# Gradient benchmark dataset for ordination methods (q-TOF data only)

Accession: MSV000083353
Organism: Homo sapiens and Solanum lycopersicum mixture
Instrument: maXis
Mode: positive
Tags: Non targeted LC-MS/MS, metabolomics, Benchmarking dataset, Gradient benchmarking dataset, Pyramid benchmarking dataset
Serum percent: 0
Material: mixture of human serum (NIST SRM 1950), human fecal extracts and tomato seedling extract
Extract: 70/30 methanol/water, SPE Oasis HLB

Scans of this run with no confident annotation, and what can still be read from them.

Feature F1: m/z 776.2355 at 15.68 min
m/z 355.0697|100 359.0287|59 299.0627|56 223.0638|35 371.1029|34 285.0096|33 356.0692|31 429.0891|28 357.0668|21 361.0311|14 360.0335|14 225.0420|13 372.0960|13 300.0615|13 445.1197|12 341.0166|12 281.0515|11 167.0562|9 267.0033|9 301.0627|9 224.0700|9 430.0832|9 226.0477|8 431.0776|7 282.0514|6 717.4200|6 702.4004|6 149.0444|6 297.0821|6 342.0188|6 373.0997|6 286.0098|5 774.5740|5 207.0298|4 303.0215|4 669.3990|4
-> Small ions: 167.0562 C6H7N4O2+, 149.0444 C5H9O5+.

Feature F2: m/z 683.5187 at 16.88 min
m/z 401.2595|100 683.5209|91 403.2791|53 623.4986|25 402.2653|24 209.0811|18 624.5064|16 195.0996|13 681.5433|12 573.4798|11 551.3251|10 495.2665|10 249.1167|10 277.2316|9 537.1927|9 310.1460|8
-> Ion formula probably C41H72NaO6+. This scan alone may not settle the call.

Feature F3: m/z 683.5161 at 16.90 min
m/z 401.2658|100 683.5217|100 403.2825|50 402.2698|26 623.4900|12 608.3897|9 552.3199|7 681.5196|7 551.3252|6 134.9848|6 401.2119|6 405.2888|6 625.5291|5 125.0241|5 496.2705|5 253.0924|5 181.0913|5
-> Ion C41H72NaO6+, likely [M+Na]+ of C41H72O6; structure open. This scan alone may not settle the call. (p = 0.76).
Assigned peaks: 401.2658 C23H38NaO4+
